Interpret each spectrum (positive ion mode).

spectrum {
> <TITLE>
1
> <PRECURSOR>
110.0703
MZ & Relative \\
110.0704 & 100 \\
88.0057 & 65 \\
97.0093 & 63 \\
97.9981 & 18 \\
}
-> C5H8N3+; most likely C5H7N3 as [M+H]+. No structure assigned. It comes off at 9.3 min.

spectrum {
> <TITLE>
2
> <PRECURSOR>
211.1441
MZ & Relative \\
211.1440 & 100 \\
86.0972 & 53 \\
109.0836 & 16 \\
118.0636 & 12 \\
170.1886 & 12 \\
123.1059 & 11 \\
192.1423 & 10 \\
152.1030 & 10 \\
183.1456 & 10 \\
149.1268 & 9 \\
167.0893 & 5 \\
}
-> C11H19N2O2+; most likely C11H18N2O2 as [M+H]+. No structure assigned. It comes off at 9.3 min.

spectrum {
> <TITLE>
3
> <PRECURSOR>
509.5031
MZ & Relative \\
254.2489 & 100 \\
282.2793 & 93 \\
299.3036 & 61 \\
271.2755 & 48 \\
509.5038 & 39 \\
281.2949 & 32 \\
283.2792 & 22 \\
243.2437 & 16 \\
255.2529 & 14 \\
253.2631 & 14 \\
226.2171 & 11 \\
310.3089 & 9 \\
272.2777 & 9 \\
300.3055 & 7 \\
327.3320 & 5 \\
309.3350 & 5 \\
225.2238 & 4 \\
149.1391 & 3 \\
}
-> C32H65N2O2+; most likely C32H64N2O2 as [M+H]+. No structure assigned. It comes off at 9.3 min.
Peaks:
- m/z 226.2171 C14H28NO+
- m/z 243.2437 C14H31N2O+
- m/z 253.2631 C16H33N2+
- m/z 271.2755 C16H35N2O+
- m/z 281.2949 C18H37N2+
- m/z 282.2793 C18H36NO+
- m/z 299.3036 C18H39N2O+
- m/z 310.3089 C20H40NO+
- m/z 509.5038 precursor
Structure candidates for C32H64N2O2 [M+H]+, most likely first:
- N-[2-(tetradecanoylamino)ethyl]hexadecanamide, CCCCCCCCCCCCCCCC(=O)NCCNC(=O)CCCCCCCCCCCCC 0.50
- something else 0.50

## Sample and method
Organism listed for the study: Homo sapiens
Instrument: maXis
Medium: brain heart infusion broth
Extract: SPE, 100% methanol elution
Material: culture supernatant
Setting: aerobic
Method: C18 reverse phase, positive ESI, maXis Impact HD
Strain: Capnocytophaga ochracea F0287
Data set: HMP cultures full set
Repository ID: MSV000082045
